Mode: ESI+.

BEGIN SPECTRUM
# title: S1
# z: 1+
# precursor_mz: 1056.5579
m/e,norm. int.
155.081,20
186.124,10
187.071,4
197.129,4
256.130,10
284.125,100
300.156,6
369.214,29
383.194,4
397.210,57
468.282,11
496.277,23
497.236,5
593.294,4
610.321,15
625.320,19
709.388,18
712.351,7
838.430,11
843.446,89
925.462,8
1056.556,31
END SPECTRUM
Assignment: Ion C46H78N11O17+, likely [M+H]+ of C46H77N11O17; structure open. RT = 294 s.
Assigned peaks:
155.081: C7H11N2O2+
186.124: C8H16N3O2+
187.071: C7H11N2O4+
197.129: C10H17N2O2+
1056.556: C46H78N11O17+ precursor

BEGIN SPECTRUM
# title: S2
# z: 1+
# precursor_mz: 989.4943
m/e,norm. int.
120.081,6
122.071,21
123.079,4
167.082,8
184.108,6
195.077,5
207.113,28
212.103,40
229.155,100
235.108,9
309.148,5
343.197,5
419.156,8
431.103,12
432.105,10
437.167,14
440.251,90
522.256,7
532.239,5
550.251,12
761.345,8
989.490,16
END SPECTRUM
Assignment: Ion C45H69N10O15+, likely [M+H]+ of C45H68N10O15; structure open. RT = 291 s.
Assigned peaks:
120.081: C8H10N+
122.071: C6H8N3+
167.082: C8H11N2O2+
184.108: C8H14N3O2+
195.077: C9H11N2O3+
207.113: C11H15N2O2+
212.103: C9H14N3O3+
229.155: C11H21N2O3+
235.108: C12H15N2O3+
309.148: C20H21O3+
989.490: C45H69N10O15+ precursor

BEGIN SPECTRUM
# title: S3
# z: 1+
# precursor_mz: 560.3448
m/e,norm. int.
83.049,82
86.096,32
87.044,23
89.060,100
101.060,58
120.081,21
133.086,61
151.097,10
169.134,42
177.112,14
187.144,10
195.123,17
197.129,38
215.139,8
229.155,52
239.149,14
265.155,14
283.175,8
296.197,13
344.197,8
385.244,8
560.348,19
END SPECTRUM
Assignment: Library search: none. Ranked ion formulas (unconfirmed): C29H46N5O6+ 0.16. Fragments with one fitting formula: 169.134 C9H17N2O+, 120.081 C8H10N+, 101.060 C5H9O2+, 89.060 C4H9O2+, 87.044 C4H7O2+, 86.096 C5H12N+, 83.049 C5H7O+. Often a marker: 120.081 (phenylalanine immonium), 89.060 (polyethylene glycol unit), 86.096 (leucine or isoleucine immonium); isomers are possible. RT = 295 s

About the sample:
Sample origin: Escherichia coli
Instrument: Orbitrap ID-X
Study design: Lasso peptide biosynthetic gene clusters were expressed in heterologous hosts (Burkholderia, Escherichia coli, Streptomyces coelicolor). Cultures were grown in different media and extracted with several methods, with empty-vector strains as controls.
This injection: extract: XAD resin; method: Orbitrap ID-X LC-MS/MS
Data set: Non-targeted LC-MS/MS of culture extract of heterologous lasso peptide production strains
